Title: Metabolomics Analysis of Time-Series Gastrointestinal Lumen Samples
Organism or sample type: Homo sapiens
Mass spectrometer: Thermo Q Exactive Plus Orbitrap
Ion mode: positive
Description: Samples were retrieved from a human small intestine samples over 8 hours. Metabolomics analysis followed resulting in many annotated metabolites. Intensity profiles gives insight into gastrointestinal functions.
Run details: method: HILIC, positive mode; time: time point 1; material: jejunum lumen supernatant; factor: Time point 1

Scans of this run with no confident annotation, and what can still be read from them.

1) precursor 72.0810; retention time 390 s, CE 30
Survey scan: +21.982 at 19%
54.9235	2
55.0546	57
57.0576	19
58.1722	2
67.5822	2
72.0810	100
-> Composition C4H10N+; not identified further. Estimated probability 1.00.
Assigned peaks: 55.0546 C4H7+; 72.0810 precursor

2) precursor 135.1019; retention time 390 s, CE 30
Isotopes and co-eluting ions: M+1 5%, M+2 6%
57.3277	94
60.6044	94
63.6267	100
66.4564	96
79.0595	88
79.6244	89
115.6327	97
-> Tentative composition C6H15O3+. This scan alone may not settle the call. Much of the strong signal is not assigned to this ion.

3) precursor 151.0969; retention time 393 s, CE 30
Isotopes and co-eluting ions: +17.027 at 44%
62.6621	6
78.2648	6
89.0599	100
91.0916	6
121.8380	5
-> C6H15O4+; most likely C6H14O4 as [M+H]+. No structure assigned. Estimated probability 0.84.
Chance of each structure for C6H14O4 [M+H]+: Triethylene glycol, OCCOCCOCCO: 0.41; something else: 0.59
Assigned peaks: 89.0599 C4H9O2+

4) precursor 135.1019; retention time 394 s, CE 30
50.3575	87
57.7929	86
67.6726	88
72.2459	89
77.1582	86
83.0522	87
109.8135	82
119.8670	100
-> Composition C6H15O3+; not identified further. This scan alone may not settle the call. Much of the strong signal is not assigned to this ion.

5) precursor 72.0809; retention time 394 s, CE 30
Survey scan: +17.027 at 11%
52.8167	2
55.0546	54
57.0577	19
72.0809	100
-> C4H10N+; most likely C4H9N as [M+H]+. No structure assigned. Estimated probability 0.92.
Chance of each structure: Pyrrolidine, C1CCNC1 as [M+H]+: 0.25; 1-amino-2-methylpropan-2-ol, CC(C)(O)CN as [M+H-H2O]+: 0.05; something else: 0.70
Assigned peaks: 55.0546 C4H7+; 72.0809 precursor

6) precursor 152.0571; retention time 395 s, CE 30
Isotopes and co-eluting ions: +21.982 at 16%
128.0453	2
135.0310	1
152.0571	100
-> Composition C5H6N5O+; not identified further. This scan alone may not settle the call.

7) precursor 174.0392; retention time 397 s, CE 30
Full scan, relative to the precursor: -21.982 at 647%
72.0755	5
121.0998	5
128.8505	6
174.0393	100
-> Composition C5H5N5NaO+; not identified further. This ion alone may not settle the call.

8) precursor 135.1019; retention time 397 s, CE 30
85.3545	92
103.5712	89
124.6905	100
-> Composition C6H15O3+; not identified further. This scan alone may not settle the call. Much of the strong signal is not assigned to this ion.

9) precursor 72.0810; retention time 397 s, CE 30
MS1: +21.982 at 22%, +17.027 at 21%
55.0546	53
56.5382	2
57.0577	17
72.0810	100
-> Composition C4H10N+; not identified further. Estimated probability 1.00.
Assigned peaks: 55.0546 C4H7+; 72.0810 precursor

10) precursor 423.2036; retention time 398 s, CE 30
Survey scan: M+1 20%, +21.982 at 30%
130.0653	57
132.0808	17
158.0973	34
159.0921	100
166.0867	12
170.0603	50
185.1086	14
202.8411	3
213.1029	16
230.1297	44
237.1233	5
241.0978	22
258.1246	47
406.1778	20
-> [M+H]+ of C23H26N4O4; a weak lead is CC(NC(=O)C(N)Cc1c[nH]c2ccccc12)C(=O)NC(Cc1ccccc1)C(=O)O or something close to it. Class: Polypeptides. Estimated probability 0.67.
Chance of each structure for C23H26N4O4 [M+H]+: CC(NC(=O)C(N)Cc1c[nH]c2ccccc12)C(=O)NC(Cc1ccccc1)C(=O)O: 0.67; something else: 0.33
Assigned peaks: 130.0653 C9H8N+; 132.0808 C9H10N+; 158.0973 C11H12N+; 159.0921 C10H11N2+; 166.0867 C9H12NO2+; 170.0603 C11H8NO+; 185.1086 C12H13N2+; 213.1029 C13H13N2O+; 230.1297 C13H16N3O+; 237.1233 C12H17N2O3+; 241.0978 C14H13N2O2+; 258.1246 C14H16N3O2+; 406.1778 C23H24N3O4+

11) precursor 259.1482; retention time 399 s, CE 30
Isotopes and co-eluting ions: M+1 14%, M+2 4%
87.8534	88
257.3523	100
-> Composition C12H23N2O2S+; not identified further. This scan alone may not settle the call. Much of the strong signal is not assigned to this ion.

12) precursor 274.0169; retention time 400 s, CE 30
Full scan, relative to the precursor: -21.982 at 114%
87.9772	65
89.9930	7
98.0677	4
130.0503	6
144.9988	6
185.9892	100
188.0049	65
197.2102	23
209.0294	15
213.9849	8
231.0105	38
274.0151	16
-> Neutral losses: HNCO to 231.0105. No formula scored well. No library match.

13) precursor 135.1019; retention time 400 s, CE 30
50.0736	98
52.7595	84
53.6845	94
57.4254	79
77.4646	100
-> Tentative composition C6H15O3+. This scan alone may not settle the call. Much of the strong signal is not assigned to this ion.

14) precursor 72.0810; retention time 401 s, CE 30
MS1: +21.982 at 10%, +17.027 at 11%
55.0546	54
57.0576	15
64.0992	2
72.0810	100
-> Composition C4H10N+; not identified further. Estimated probability 1.00.
Assigned peaks: 55.0546 C4H7+; 72.0810 precursor

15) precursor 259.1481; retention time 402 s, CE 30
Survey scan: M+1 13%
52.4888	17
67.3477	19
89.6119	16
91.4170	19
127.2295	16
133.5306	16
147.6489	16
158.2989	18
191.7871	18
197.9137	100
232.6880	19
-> Composition C12H23N2O2S+; not identified further. This scan alone may not settle the call. Much of the strong signal is not assigned to this ion.
